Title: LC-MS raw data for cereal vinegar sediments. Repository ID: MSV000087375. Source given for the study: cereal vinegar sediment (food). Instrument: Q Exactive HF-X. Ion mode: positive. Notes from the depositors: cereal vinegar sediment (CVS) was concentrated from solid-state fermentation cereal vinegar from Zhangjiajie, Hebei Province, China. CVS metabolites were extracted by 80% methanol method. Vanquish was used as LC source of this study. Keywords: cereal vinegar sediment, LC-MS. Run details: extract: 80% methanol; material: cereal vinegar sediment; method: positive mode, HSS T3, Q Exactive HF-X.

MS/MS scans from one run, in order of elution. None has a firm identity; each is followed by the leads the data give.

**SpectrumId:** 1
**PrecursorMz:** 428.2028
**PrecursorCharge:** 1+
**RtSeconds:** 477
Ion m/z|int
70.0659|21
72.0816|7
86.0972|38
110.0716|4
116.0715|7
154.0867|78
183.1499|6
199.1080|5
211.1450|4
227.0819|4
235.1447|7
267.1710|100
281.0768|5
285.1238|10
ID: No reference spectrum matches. Candidate ion formulas, none certain: C19H30N3O8+ (score 0.30, explains 85%). Small ions: 154.0867 C8H12NO2+, 116.0715 C5H10NO2+, 86.0972 C5H12N+, 72.0816 C4H10N+, 70.0659 C4H8N+.

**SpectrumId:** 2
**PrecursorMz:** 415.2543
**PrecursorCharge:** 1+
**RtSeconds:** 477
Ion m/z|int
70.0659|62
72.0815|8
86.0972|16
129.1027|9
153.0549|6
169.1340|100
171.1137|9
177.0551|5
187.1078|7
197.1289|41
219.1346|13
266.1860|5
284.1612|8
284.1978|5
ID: Ion C19H35N4O6+, likely [M+H]+ of C19H34N4O6; structure open. Confidence 0.76.
Assigned peaks: m/z 70.0659 C4H8N+; m/z 72.0815 C4H10N+; m/z 86.0972 C5H12N+; m/z 129.1027 C6H13N2O+; m/z 153.0549 C8H9O3+; m/z 169.1340 C9H17N2O+; m/z 171.1137 C8H15N2O2+; m/z 177.0551 C10H9O3+; m/z 187.1078 C8H15N2O3+; m/z 197.1289 C10H17N2O2+; m/z 219.1346 C9H19N2O4+; m/z 284.1612 C13H22N3O4+; m/z 284.1978 C14H26N3O3+

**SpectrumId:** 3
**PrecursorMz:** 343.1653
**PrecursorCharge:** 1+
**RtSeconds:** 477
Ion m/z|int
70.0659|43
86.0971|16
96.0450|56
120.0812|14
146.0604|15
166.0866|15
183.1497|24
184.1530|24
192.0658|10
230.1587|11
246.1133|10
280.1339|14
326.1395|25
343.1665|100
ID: The ion is C19H23N2O4+. This scan alone may not settle the call. Confidence 0.95.
Assigned peaks: m/z 70.0659 C4H8N+; m/z 86.0971 C5H12N+; m/z 96.0450 C5H6NO+; m/z 120.0812 C8H10N+; m/z 146.0604 C9H8NO+; m/z 166.0866 C9H12NO2+; m/z 192.0658 C10H10NO3+; m/z 246.1133 C14H16NO3+ (C5H7NO lost); m/z 280.1339 C18H18NO2+ (CH5NO2 lost); m/z 326.1395 C19H20NO4+ (NH3 lost); m/z 343.1665 C19H23N2O4+ precursor

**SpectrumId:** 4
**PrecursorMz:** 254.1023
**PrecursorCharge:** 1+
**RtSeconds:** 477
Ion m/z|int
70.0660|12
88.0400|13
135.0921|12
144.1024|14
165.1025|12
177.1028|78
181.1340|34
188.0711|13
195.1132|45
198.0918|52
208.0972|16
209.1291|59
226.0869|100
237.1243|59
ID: The ion is C12H16NO5+. This scan alone may not settle the call.

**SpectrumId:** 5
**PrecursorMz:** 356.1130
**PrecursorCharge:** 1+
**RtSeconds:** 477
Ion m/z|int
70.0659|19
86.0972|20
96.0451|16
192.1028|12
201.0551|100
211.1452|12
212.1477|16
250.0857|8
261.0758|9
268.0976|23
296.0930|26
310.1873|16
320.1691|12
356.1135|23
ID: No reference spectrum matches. Candidate ion formulas, none certain: C19H18NO6+ (score 0.91, explains 59%). If right, neutral C19H17NO6, [M+H]+. If C19H18NO6+: peaks explained: 296.0930 C17H14NO4+, 268.0976 C16H14NO3+, 201.0551 C12H9O3+, 192.1028 C11H14NO2+, 96.0451 C5H6NO+, 70.0659 C4H8N+. Precursor loses C2H4O2 to 296.0930.

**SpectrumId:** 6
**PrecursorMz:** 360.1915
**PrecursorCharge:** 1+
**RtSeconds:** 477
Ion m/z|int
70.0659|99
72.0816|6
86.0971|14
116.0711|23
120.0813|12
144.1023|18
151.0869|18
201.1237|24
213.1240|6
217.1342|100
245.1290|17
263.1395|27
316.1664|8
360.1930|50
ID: Likely Pro-Phe-Pro, O=C(NC(Cc1ccccc1)C(=O)N1CCCC1C(=O)O)C1CCCN1 or a close isomer (C19H25N3O4, [M+H]+). Class: Polypeptides. Confidence 0.73.
Assigned peaks: m/z 70.0659 C4H8N+; m/z 72.0816 C4H10N+; m/z 86.0971 C5H12N+; m/z 116.0711 C5H10NO2+; m/z 120.0813 C8H10N+; m/z 144.1023 C7H14NO2+; m/z 151.0869 C8H11N2O+; m/z 201.1237 C9H17N2O3+; m/z 213.1240 C10H17N2O3+; m/z 217.1342 C13H17N2O+; m/z 245.1290 C14H17N2O2+; m/z 263.1395 C14H19N2O3+ (C5H7NO lost); m/z 316.1664 C17H22N3O3+ (C2H4O lost); m/z 360.1930 C19H26N3O4+ precursor
Possible structures for C19H25N3O4 [M+H]+ (probability): Pro-Phe-Pro, O=C(NC(Cc1ccccc1)C(=O)N1CCCC1C(=O)O)C1CCCN1 0.73; Phe-Pro-Pro, NC(Cc1ccccc1)C(=O)N1CCCC1C(=O)N1CCCC1C(=O)O 0.05; other 0.22

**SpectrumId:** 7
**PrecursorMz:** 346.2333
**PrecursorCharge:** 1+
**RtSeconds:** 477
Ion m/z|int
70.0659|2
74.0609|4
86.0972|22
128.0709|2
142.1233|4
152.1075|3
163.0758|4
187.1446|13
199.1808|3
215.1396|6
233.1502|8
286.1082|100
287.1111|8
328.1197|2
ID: Ion formula probably C16H32N3O5+. Some main peaks are unassigned, so the spectrum may be mixed.

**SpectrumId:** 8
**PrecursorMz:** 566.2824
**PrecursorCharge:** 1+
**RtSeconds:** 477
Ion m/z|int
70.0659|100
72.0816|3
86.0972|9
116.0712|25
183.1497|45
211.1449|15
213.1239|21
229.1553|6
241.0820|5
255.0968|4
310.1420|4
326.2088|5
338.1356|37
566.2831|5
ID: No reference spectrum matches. Formula: undetermined. Small ions: 116.0712 C5H10NO2+, 86.0972 C5H12N+, 70.0659 C4H8N+.

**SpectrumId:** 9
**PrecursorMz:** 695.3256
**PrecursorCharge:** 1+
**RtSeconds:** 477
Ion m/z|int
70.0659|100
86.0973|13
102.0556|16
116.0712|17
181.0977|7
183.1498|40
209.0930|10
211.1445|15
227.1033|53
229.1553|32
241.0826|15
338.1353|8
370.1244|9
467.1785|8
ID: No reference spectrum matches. Formula: undetermined. Small ions: 116.0712 C5H10NO2+, 102.0556 C4H8NO2+, 86.0973 C5H12N+, 70.0659 C4H8N+.

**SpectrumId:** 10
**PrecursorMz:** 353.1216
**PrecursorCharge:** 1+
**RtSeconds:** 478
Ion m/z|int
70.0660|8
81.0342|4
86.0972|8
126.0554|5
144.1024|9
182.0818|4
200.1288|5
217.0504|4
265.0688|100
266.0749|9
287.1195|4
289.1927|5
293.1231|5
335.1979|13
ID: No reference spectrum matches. Formula: undetermined. Small ions: 144.1024 C7H14NO2+, 86.0972 C5H12N+, 70.0660 C4H8N+.

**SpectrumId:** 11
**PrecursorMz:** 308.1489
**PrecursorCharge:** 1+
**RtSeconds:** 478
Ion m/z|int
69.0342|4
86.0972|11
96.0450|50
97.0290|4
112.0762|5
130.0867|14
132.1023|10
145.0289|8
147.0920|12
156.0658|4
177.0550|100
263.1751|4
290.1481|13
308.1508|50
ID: Ion C16H22NO5+, likely [M+H]+ of C16H21NO5; structure open. Confidence 0.89.
Assigned peaks: m/z 69.0342 C4H5O+; m/z 86.0972 C5H12N+; m/z 96.0450 C5H6NO+; m/z 97.0290 C5H5O2+; m/z 112.0762 C6H10NO+; m/z 130.0867 C6H12NO2+; m/z 132.1023 C6H14NO2+; m/z 145.0289 C9H5O2+; m/z 156.0658 C7H10NO3+; m/z 177.0550 C10H9O3+; m/z 308.1508 C16H22NO5+ precursor

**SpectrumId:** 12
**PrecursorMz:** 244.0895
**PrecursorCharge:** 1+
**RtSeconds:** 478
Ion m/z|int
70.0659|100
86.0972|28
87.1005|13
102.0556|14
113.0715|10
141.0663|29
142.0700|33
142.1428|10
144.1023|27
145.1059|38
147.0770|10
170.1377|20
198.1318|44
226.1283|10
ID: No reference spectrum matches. Formula: undetermined. Small ions: 147.0770 C5H11N2O3+, 113.0715 C5H9N2O+, 102.0556 C4H8NO2+.

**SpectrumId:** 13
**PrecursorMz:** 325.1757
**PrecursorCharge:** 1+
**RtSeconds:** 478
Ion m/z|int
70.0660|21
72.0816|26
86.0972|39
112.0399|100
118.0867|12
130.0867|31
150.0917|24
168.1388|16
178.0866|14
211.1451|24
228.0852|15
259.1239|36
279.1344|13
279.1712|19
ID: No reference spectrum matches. Formula: undetermined. Precursor loses CH2O2 to 279.1712, C2H6O to 279.1344. Small ions: 168.1388 C10H18NO+, 150.0917 C9H12NO+, 130.0867 C6H12NO2+, 118.0867 C5H12NO2+, 112.0399 C5H6NO2+, 86.0972 C5H12N+, 72.0816 C4H10N+.

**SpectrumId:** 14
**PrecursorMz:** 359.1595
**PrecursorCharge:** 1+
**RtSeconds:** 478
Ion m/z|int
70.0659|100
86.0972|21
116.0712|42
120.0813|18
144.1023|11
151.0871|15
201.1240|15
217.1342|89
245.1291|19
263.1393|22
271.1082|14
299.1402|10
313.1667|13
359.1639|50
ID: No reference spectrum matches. Candidate ion formulas, none certain: C19H23N2O5+ (score 0.51, explains 83%). If right, neutral C19H22N2O5, [M+H]+. If C19H23N2O5+: fragment formulas: 299.1402 C17H19N2O3+, 271.1082 C15H15N2O3+, 263.1393 C14H19N2O3+, 245.1291 C14H17N2O2+, 217.1342 C13H17N2O+, 201.1240 C9H17N2O3+, 151.0871 C8H11N2O+, 144.1023 C7H14NO2+, 120.0813 C8H10N+, 116.0712 C5H10NO2+, 86.0972 C5H12N+, 70.0659 C4H8N+. Precursor loses C2H4O2 to 299.1402.

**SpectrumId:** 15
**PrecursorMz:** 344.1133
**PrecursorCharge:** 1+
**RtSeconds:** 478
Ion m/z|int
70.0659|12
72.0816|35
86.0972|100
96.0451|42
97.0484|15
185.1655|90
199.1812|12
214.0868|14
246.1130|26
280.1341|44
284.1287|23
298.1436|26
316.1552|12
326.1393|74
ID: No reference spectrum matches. Formula: undetermined. Small ions: 96.0451 C5H6NO+, 86.0972 C5H12N+, 72.0816 C4H10N+, 70.0659 C4H8N+.

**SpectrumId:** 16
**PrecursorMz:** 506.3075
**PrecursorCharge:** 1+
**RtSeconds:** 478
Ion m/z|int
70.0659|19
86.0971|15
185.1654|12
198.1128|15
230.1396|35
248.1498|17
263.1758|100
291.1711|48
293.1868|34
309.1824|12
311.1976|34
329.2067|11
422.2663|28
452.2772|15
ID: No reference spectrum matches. Formula: undetermined. Precursor loses 3 H2O to 452.2772. Small ions: 86.0971 C5H12N+, 70.0659 C4H8N+.

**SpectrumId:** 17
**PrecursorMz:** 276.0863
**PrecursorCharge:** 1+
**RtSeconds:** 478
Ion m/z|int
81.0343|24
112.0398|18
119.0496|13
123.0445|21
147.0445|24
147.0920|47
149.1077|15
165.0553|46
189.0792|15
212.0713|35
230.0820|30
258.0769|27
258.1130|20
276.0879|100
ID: Ion C14H14NO5+, likely [M+H]+ of C14H13NO5; structure open. Confidence 0.85.
Assigned peaks: m/z 81.0343 C5H5O+; m/z 112.0398 C5H6NO2+; m/z 119.0496 C8H7O+; m/z 123.0445 C7H7O2+; m/z 147.0445 C9H7O2+; m/z 165.0553 C9H9O3+; m/z 189.0792 C11H11NO2+•; m/z 212.0713 C13H10NO2+ (CH2O2 + H2O lost); m/z 230.0820 C13H12NO3+ (CH2O2 lost); m/z 258.0769 C14H12NO4+ (H2O lost); m/z 276.0879 C14H14NO5+ precursor

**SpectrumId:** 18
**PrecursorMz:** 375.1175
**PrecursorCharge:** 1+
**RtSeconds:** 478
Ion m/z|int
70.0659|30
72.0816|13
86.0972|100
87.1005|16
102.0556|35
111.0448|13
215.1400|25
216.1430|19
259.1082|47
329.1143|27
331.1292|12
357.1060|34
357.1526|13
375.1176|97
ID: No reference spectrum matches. Candidate ion formulas, none certain: C18H19N2O7+ (score 0.52, explains 71%); C19H20FN2O3S+ (score 0.43, explains 77%). If right, neutral C18H18N2O7, [M+H]+. If C18H19N2O7+: assigned ions: 331.1292 C17H19N2O5+, 329.1143 C17H17N2O5+, 259.1082 C14H15N2O3+, 111.0448 C6H7O2+, 102.0556 C4H8NO2+, 86.0972 C5H12N+, 72.0816 C4H10N+, 70.0659 C4H8N+. Precursor loses CO2 to 331.1292, CH2O2 to 329.1143.

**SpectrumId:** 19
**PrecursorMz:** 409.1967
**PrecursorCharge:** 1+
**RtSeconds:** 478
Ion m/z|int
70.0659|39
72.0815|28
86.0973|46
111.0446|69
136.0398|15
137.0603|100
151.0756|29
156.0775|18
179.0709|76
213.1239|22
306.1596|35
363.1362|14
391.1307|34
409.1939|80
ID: Ion formula probably C20H29N2O7+. Confidence 0.65.
Assigned peaks: m/z 70.0659 C4H8N+; m/z 72.0815 C4H10N+; m/z 86.0973 C5H12N+; m/z 111.0446 C6H7O2+; m/z 136.0398 C7H6NO2+; m/z 137.0603 C8H9O2+; m/z 151.0756 C9H11O2+; m/z 179.0709 C10H11O3+; m/z 213.1239 C10H17N2O3+; m/z 306.1596 C16H22N2O4+•; m/z 409.1939 C20H29N2O7+ precursor

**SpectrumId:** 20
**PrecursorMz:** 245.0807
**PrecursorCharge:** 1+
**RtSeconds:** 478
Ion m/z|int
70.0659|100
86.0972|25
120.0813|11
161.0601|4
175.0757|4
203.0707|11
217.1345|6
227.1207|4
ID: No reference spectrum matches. Formula: undetermined. Precursor loses C2H2O to 203.0707. Small ions: 86.0972 C5H12N+, 70.0659 C4H8N+.

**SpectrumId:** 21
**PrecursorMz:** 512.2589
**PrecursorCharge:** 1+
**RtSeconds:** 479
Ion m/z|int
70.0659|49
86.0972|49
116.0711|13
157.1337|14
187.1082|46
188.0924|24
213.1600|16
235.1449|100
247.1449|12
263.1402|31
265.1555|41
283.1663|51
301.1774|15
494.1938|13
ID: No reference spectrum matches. Formula: undetermined. Small ions: 116.0711 C5H10NO2+, 86.0972 C5H12N+, 70.0659 C4H8N+.

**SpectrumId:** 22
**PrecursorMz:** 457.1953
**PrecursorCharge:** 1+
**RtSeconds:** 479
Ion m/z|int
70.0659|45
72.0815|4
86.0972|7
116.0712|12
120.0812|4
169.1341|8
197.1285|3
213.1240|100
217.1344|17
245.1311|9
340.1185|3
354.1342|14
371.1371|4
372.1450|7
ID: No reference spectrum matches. Formula: undetermined. Small ions: 169.1341 C9H17N2O+, 116.0712 C5H10NO2+, 86.0972 C5H12N+, 70.0659 C4H8N+.

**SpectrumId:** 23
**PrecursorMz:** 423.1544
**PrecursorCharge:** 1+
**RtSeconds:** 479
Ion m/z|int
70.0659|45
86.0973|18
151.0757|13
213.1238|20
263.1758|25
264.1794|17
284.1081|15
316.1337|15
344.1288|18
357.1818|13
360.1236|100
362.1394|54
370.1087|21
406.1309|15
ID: Ion formula probably C23H23N2O6+. Confidence 0.82.
Assigned peaks: m/z 70.0659 C4H8N+; m/z 86.0973 C5H12N+; m/z 151.0757 C9H11O2+; m/z 284.1081 C20H14NO+; m/z 316.1337 C21H18NO2+; m/z 344.1288 C22H18NO3+ (CH5NO3 lost); m/z 360.1236 C22H18NO4+ (CH5NO2 lost); m/z 362.1394 C22H20NO4+ (CH3NO2 lost); m/z 370.1087 C23H16NO4+ (2 H2O + NH3 lost); m/z 406.1309 C23H20NO6+ (NH3 lost)

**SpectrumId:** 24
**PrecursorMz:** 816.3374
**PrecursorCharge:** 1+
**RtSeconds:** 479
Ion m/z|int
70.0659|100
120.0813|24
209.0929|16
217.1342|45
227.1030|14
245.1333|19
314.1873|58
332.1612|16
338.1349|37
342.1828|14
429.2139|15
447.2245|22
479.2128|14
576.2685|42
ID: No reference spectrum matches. Formula: undetermined. Small ions: 120.0813 C8H10N+, 70.0659 C4H8N+.

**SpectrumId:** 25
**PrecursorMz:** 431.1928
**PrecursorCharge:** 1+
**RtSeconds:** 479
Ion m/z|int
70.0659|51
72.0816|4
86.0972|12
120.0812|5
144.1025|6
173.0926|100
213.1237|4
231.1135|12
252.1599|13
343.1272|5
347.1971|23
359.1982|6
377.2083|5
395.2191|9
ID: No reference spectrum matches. Formula: undetermined. Small ions: 173.0926 C7H13N2O3+, 144.1025 C7H14NO2+, 120.0812 C8H10N+, 86.0972 C5H12N+, 70.0659 C4H8N+.

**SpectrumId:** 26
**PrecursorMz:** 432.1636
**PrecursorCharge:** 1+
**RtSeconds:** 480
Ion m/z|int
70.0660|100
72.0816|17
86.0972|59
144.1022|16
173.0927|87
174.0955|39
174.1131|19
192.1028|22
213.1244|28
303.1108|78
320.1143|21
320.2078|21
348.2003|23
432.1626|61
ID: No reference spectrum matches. Formula: undetermined. Small ions: 174.1131 C8H16NO3+, 173.0927 C7H13N2O3+, 144.1022 C7H14NO2+, 86.0972 C5H12N+, 72.0816 C4H10N+, 70.0660 C4H8N+.

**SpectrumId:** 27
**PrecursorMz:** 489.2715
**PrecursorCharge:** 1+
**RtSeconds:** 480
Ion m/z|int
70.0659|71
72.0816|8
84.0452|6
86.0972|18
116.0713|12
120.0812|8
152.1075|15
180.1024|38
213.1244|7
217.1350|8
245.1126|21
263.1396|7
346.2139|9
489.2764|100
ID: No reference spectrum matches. Formula: undetermined. Small ions: 152.1075 C9H14NO+, 120.0812 C8H10N+, 116.0713 C5H10NO2+, 86.0972 C5H12N+, 84.0452 C4H6NO+, 72.0816 C4H10N+, 70.0659 C4H8N+.

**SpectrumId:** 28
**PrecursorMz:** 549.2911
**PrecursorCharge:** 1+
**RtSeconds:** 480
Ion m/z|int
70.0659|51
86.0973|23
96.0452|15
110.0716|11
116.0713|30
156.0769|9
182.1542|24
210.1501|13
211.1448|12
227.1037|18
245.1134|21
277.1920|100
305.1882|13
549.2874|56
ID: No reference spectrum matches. Candidate ion formulas, none certain: C27H41N4O8+ (score 0.09, explains 94%). Small ions: 156.0769 C6H10N3O2+, 116.0713 C5H10NO2+, 110.0716 C5H8N3+, 96.0452 C5H6NO+, 86.0973 C5H12N+, 70.0659 C4H8N+.

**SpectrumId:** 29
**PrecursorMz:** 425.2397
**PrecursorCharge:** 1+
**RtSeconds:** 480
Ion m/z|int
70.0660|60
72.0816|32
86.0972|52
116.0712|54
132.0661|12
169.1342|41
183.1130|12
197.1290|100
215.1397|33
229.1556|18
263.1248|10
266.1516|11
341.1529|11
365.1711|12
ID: Ion C20H33N4O6+, likely [M+H]+ of C20H32N4O6; structure open. Confidence 0.72.
Assigned peaks: m/z 70.0660 C4H8N+; m/z 72.0816 C4H10N+; m/z 86.0972 C5H12N+; m/z 116.0712 C5H10NO2+; m/z 132.0661 C5H10NO3+; m/z 169.1342 C9H17N2O+; m/z 183.1130 C9H15N2O2+; m/z 197.1290 C10H17N2O2+; m/z 215.1397 C10H19N2O3+; m/z 229.1556 C11H21N2O3+; m/z 263.1248 C10H19N2O6+; m/z 266.1516 C13H20N3O3+; m/z 365.1711 C18H25N2O6+ (C2H8N2 lost)
